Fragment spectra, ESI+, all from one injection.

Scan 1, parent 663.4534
57.0702:2 91.1209:1 129.0899:1 133.9747:1 143.9608:2 159.9623:2 195.8369:2 383.1401:6[C22H24O4P+] 439.2027:41[C26H32O4P+] 440.2067:6 495.2654:100[C30H40O4P+] 496.2661:8 551.3297:20[C34H48O4P+]
Call: [M+H]+ of C42H63O4P, probably Tris(2,4-di-tert-butylphenyl)phosphate, CC(C)(C)c1ccc(OP(=O)(Oc2ccc(C(C)(C)C)cc2C(C)(C)C)Oc2ccc(C(C)(C)C)cc2C(C)(C)C)c(C(C)(C)C)c1. Likely class: Organic phosphoric acids and derivatives. (p = 0.81). Eluted at 11.6 min.
Possible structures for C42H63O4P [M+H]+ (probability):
Tris(2,4-di-tert-butylphenyl)phosphate, CC(C)(C)c1ccc(OP(=O)(Oc2ccc(C(C)(C)C)cc2C(C)(C)C)Oc2ccc(C(C)(C)C)cc2C(C)(C)C)c(C(C)(C)C)c1: 0.81
none of these: 0.19

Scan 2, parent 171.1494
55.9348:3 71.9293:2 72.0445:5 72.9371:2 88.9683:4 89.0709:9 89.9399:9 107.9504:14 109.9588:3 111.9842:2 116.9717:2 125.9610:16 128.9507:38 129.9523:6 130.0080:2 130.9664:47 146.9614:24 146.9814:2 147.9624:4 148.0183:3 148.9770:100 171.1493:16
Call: Ion formula probably C9H19N2O+. This spectrum alone may not be enough to confirm it. Much of the strong signal is not assigned to this ion. Eluted at 14.0 min.

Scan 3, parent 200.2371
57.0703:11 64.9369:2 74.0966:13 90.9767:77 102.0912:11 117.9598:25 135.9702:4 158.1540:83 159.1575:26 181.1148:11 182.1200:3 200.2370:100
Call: Ion formula probably C13H30N+. Much of the strong signal is not assigned to this ion. Eluted at 11.9 min.

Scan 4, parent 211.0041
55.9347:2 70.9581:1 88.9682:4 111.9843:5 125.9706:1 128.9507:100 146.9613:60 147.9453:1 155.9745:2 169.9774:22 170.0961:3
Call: Reads as inorganic or metal-containing ion. (p = 0.80). Eluted at 13.6 min.

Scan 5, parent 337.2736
55.0545:30[C4H7+] 57.0339:38[C3H5O+] 67.0544:72[C5H7+] 69.0700:58[C5H9+] 81.0698:91[C6H9+] 83.0855:52[C6H11+] 84.9597:48 93.0699:26[C7H9+] 95.0855:97[C7H11+] 97.1010:43[C7H13+] 109.1012:55[C8H13+] 121.1015:27[C9H13+] 123.1167:34[C9H15+] 135.1167:13[C10H15+] 147.1168:13[C11H15+] 232.9277:25 250.8484:24 250.9381:20 263.2355:19 273.8432:43 291.8496:18 337.2735:100[C21H37O3+ (precursor)]
Call: Likely the lipid MG 18:2 (C21H38O4, [M+H-H2O]+). (p = 0.88). Eluted at 12.3 min.

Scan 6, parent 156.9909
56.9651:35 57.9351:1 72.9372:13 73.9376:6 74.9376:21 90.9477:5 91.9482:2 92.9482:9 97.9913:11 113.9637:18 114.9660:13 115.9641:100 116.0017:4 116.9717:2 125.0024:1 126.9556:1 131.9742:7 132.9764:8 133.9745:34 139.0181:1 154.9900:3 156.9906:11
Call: Reads as inorganic or metal-containing ion. (p = 0.80). Eluted at 13.4 min.

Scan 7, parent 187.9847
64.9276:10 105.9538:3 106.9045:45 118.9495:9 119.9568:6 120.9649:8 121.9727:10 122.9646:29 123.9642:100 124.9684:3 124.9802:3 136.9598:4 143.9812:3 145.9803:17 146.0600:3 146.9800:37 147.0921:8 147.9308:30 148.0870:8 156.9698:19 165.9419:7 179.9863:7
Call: Reads as inorganic or metal-containing ion. (p = 0.65). Eluted at 12.0 min.

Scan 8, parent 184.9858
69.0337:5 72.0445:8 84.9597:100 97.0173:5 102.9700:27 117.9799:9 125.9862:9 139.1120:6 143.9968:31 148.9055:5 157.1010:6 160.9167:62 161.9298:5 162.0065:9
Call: Reads as inorganic or metal-containing ion. (p = 0.80). Eluted at 14.8 min.

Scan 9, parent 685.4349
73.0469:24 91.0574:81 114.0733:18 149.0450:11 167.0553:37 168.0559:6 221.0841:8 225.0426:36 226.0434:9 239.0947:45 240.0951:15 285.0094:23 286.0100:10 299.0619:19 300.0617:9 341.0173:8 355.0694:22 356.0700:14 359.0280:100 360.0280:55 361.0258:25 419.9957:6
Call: Ion formula C42H63NaO4P+; adduct and structure open. This ion alone may not settle the call. Eluted at 11.7 min.

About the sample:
Study organism: Mammalia
Mass spectrometer: Q Exactive
Method: LC-MS/MS, Q Exactive, DDA
Material: in vitro digested food
Extract: 50% methanol
Project: LC-MS/MS metabolomes of fecal samples from zoo mammals
MassIVE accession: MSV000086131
